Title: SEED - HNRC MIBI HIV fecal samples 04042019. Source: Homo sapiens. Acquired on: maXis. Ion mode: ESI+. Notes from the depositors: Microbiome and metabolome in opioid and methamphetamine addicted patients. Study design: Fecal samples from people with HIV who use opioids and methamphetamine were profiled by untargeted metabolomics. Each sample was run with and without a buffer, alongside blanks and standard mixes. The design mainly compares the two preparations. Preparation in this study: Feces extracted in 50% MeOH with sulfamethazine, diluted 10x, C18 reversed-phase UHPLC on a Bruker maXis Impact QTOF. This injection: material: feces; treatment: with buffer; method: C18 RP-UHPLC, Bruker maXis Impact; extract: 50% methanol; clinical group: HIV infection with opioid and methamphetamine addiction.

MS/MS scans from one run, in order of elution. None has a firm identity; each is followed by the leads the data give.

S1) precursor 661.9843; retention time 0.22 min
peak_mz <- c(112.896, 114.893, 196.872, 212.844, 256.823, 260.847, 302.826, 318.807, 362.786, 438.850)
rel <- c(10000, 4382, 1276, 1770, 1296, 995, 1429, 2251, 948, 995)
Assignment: Reads as inorganic or metal-containing ion.

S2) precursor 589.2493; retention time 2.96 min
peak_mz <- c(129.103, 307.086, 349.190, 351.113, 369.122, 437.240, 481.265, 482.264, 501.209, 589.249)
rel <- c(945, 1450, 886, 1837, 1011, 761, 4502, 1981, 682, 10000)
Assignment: Fragments with one fitting formula: 129.103 C6H13N2O+.

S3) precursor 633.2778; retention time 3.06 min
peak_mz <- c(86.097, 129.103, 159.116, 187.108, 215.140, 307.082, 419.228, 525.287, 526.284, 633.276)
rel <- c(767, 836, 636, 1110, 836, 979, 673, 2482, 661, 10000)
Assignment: Fragments with one fitting formula: 129.103 C6H13N2O+, 86.097 C5H12N+. Possible markers: 86.097 (leucine or isoleucine immonium).

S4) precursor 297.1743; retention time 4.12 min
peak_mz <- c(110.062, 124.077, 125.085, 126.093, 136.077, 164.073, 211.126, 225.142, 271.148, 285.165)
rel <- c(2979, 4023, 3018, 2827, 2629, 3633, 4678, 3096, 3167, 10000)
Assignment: Fragments with one fitting formula: 136.077 C8H10NO+. Possible markers: 136.077 (tyrosine immonium).

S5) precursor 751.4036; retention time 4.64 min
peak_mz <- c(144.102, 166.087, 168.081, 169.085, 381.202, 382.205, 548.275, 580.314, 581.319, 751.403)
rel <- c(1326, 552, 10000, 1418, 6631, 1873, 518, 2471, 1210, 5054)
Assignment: Fragments with one fitting formula: 166.087 C9H12NO2+, 144.102 C7H14NO2+.

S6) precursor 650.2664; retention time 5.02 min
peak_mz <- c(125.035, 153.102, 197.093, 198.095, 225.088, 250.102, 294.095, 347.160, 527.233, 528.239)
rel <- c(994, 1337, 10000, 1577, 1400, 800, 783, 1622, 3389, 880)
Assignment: Best ion formula, uncertain: C33H40N5O7S+.
Assigned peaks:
- 125.035 C5H5N2O2+
- 153.102 C8H13N2O+
- 197.093 C9H13N2O3+
- 225.088 C10H13N2O4+
- 250.102 C12H16N3OS+
- 294.095 C18H16NOS+
- 527.233 C27H35N4O5S+

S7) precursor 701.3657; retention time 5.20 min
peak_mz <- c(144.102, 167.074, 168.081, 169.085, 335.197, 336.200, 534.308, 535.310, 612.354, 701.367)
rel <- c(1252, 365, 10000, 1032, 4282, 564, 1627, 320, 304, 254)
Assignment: Fragments with one fitting formula: 144.102 C7H14NO2+.

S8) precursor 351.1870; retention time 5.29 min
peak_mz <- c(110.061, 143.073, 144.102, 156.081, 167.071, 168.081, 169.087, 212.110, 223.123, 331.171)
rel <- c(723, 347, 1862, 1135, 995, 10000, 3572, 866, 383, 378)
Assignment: Fragments with one fitting formula: 156.081 C11H10N+, 144.102 C7H14NO2+, 110.061 C6H8NO+.

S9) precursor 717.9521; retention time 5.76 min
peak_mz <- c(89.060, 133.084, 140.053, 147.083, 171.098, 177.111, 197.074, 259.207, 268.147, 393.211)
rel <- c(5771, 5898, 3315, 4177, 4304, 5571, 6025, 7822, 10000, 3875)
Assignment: Fragments with one fitting formula: 89.060 C4H9O2+. Possible markers: 89.060 (polyethylene glycol unit).

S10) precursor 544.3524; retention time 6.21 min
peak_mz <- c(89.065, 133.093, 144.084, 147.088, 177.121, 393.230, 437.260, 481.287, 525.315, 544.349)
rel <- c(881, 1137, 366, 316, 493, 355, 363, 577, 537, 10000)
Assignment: Not annotated.

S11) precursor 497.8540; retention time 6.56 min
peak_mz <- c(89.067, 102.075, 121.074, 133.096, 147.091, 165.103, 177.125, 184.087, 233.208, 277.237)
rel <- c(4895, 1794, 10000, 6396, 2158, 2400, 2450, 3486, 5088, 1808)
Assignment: Fragments with one fitting formula: 165.103 C9H13N2O+, 147.091 C9H11N2+.

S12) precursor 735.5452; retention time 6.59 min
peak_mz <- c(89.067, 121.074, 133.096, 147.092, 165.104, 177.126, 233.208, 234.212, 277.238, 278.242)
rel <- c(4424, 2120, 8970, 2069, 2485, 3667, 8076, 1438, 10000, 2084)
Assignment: Fragments with one fitting formula: 147.092 C9H11N2+.

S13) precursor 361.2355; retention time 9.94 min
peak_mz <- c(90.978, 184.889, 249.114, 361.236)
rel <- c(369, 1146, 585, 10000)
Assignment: Best ion formula, uncertain: C20H34NaO4+.

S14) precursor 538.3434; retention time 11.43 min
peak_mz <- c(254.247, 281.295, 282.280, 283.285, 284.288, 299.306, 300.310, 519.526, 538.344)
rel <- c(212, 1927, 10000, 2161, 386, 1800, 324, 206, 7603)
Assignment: Candidate ion formulas, none certain: C35H44N3O2+ 0.09.
